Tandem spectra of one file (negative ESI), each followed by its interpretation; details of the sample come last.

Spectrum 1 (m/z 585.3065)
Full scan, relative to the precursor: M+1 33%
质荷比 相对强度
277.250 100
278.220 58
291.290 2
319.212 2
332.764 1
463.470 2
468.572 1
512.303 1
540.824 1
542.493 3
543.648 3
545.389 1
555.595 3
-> Ion formula probably C33H45O9-. This scan alone may not settle the call. Some main peaks are unassigned, so the spectrum may be mixed. tR 95.4 min. Energy setting: 35.

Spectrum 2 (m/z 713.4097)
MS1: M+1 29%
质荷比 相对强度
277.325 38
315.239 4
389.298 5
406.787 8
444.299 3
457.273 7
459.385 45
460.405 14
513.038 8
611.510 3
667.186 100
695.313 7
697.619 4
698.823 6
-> Ion formula probably C37H61O13-. This scan alone may not settle the call. Some main peaks are unassigned, so the spectrum may be mixed. tR 95.7 min. Energy setting: 35.

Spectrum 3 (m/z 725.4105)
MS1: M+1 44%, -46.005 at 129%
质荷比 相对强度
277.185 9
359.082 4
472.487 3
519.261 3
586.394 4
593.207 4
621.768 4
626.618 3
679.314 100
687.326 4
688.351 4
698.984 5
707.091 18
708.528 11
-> Ion formula probably C38H61O13-. This scan alone may not settle the call. Some main peaks are unassigned, so the spectrum may be mixed. tR 95.9 min. Energy setting: 35.

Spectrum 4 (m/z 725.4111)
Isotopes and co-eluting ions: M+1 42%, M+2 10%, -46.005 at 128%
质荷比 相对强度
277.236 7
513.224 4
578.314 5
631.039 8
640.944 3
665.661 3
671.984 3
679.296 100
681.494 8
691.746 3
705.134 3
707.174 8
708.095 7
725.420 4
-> Ion formula probably C38H61O13-. This scan alone may not settle the call. Some main peaks are unassigned, so the spectrum may be mixed. tR 96.0 min. Energy setting: 35.

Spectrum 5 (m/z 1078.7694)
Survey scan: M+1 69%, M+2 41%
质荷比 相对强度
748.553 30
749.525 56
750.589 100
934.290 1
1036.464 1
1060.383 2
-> Tentatively the lipid PS 53:5 (C59H106NO10P, [M+CH3COO]-). (p = 0.56). tR 95.4 min. Energy setting: 35.
Peaks: 750.589 C44H80NO8-; 748.553 C40H79NO9P-

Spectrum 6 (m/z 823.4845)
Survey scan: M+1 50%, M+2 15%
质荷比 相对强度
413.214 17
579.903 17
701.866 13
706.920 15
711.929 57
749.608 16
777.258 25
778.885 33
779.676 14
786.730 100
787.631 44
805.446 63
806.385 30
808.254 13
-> Ion formula probably C44H71O14-. Some main peaks are unassigned, so the spectrum may be mixed. tR 96.2 min. Energy setting: 35.

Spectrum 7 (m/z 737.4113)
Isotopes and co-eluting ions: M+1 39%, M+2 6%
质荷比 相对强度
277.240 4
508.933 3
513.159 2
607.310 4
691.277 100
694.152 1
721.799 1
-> Ion formula probably C39H61O13-. This scan alone may not settle the call. Some main peaks are unassigned, so the spectrum may be mixed. tR 96.7 min. Energy setting: 35.

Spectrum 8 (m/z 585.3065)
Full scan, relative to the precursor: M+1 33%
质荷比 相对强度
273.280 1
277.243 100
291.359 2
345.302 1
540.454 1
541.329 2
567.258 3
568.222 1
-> Ion formula probably C33H45O9-. This scan alone may not settle the call. Some main peaks are unassigned, so the spectrum may be mixed. tR 95.3 min. Energy setting: 35.

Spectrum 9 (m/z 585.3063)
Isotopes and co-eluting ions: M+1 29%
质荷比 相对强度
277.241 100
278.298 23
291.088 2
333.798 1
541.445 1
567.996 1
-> Ion formula probably C33H45O9-. This scan alone may not settle the call. tR 95.5 min. Energy setting: 35.

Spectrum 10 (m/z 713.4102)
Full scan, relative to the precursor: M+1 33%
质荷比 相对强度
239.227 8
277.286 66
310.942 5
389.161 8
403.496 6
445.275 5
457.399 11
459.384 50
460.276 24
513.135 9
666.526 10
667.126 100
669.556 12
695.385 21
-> Ion formula probably C37H61O13-. This scan alone may not settle the call. Some main peaks are unassigned, so the spectrum may be mixed. tR 95.9 min. Energy setting: 35.

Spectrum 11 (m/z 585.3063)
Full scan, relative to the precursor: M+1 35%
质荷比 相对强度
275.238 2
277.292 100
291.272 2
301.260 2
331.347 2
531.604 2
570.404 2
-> Ion formula probably C33H45O9-. This scan alone may not settle the call. tR 95.6 min. Energy setting: 35.

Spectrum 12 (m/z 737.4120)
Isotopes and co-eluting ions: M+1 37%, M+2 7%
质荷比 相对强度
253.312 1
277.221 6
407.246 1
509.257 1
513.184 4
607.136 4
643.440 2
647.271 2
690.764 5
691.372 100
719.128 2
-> Ion formula probably C39H61O13-. This scan alone may not settle the call. (p = 0.74). tR 96.6 min. Energy setting: 35.
Peaks: 691.372 C37H55O12- (C2H6O lost)

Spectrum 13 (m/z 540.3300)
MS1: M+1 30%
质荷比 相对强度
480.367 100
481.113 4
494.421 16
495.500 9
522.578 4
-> Ion formula probably C25H51NO9P-. Some main peaks are unassigned, so the spectrum may be mixed. tR 95.0 min. Energy setting: 35.

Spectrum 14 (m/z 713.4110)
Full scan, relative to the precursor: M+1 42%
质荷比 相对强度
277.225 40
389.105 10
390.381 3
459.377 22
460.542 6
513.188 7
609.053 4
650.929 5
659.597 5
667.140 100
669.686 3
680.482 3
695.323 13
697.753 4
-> Ion formula probably C37H61O13-. This scan alone may not settle the call. Some main peaks are unassigned, so the spectrum may be mixed. tR 95.8 min. Energy setting: 35.

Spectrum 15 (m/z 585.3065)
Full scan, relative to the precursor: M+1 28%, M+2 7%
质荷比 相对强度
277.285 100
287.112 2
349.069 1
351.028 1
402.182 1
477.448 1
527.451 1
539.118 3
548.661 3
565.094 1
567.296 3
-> Ion formula probably C33H45O9-. This scan alone may not settle the call. Some main peaks are unassigned, so the spectrum may be mixed. tR 95.6 min. Energy setting: 35.

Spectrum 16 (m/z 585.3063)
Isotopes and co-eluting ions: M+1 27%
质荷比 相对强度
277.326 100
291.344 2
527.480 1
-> Ion formula probably C33H45O9-. This scan alone may not settle the call. Some main peaks are unassigned, so the spectrum may be mixed. tR 95.4 min. Energy setting: 35.

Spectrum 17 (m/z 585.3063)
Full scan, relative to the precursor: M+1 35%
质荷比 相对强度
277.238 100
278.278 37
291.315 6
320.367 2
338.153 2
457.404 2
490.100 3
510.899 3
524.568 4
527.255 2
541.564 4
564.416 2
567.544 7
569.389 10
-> Ion formula probably C33H45O9-. This scan alone may not settle the call. (p = 0.83). tR 95.6 min. Energy setting: 35.
Peaks: 277.238 C15H33O4-

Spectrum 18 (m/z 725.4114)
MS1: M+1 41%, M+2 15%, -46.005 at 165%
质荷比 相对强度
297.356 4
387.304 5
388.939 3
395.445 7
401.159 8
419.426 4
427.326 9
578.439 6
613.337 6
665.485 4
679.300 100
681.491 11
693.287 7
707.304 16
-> Ion formula probably C38H61O13-. This scan alone may not settle the call. Some main peaks are unassigned, so the spectrum may be mixed. tR 95.9 min. Energy setting: 35.

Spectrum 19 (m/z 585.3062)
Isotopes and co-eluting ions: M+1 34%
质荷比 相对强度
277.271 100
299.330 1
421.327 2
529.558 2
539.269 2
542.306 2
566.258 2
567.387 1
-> Ion formula probably C33H45O9-. This scan alone may not settle the call. Some main peaks are unassigned, so the spectrum may be mixed. tR 95.3 min. Energy setting: 35.

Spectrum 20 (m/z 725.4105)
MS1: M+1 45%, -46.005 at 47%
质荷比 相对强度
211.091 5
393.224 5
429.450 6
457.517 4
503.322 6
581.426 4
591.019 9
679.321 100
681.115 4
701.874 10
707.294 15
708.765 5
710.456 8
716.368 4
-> Ion formula probably C38H61O13-. Some main peaks are unassigned, so the spectrum may be mixed. tR 95.0 min. Energy setting: 35.

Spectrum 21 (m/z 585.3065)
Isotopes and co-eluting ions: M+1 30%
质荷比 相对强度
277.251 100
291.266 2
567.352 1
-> Ion formula probably C33H45O9-. This scan alone may not settle the call. tR 95.5 min. Energy setting: 35.

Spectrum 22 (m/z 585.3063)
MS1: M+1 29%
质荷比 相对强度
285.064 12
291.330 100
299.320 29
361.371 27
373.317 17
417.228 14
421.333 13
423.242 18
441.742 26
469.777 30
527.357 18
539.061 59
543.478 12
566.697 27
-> Ion formula probably C33H45O9-. This scan alone may not settle the call. Some main peaks are unassigned, so the spectrum may be mixed. tR 95.5 min. Energy setting: 35.

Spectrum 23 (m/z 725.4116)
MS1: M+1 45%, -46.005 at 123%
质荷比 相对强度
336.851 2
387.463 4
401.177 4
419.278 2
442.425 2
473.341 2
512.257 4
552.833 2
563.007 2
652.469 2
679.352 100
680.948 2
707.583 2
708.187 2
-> Ion formula probably C38H61O13-. This scan alone may not settle the call. Some main peaks are unassigned, so the spectrum may be mixed. tR 96.0 min. Energy setting: 35.

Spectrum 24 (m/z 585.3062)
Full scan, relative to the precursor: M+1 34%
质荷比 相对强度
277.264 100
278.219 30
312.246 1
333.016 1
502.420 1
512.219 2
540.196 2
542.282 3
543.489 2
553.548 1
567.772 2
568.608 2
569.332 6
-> Ion formula probably C33H45O9-. This scan alone may not settle the call. Some main peaks are unassigned, so the spectrum may be mixed. tR 95.3 min. Energy setting: 35.

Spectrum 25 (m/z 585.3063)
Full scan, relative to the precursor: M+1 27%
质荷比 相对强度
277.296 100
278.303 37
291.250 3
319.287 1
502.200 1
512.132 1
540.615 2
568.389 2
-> Ion formula probably C33H45O9-. This scan alone may not settle the call. Some main peaks are unassigned, so the spectrum may be mixed. tR 95.4 min. Energy setting: 35.

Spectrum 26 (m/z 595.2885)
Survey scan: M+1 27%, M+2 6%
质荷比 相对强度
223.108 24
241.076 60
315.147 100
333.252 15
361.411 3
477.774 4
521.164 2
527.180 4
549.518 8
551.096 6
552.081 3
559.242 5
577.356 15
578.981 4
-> Formula candidates: C29H43N2O11-, score 0.09. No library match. tR 95.9 min. Energy setting: 35.

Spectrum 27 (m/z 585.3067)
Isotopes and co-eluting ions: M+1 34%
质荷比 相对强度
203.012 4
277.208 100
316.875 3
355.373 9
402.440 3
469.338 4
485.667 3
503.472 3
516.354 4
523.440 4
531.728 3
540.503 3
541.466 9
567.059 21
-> Ion formula probably C33H45O9-. This scan alone may not settle the call. Some main peaks are unassigned, so the spectrum may be mixed. tR 95.7 min. Energy setting: 35.

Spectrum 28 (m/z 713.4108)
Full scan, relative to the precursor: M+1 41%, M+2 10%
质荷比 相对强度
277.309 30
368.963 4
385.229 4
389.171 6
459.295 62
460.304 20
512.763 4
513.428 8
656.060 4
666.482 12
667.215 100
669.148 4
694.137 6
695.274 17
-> Ion formula probably C37H61O13-. This scan alone may not settle the call. Some main peaks are unassigned, so the spectrum may be mixed. tR 95.8 min. Energy setting: 35.

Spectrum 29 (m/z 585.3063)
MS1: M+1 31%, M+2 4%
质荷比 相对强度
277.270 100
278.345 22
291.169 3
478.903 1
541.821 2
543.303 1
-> Ion formula probably C33H45O9-. This scan alone may not settle the call. Some main peaks are unassigned, so the spectrum may be mixed. tR 95.4 min. Energy setting: 35.

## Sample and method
Listed for the study as a whole: Petroselinum crispum, blank sample
Mass spectrometer: LTQ-FT (Thermo Fisher Scientific)
Run details: tissue: shoot; organism: Petroselinum crispum; treatment: cultivation shelf grown
Title: LC-MS analysis of parsley
Accession: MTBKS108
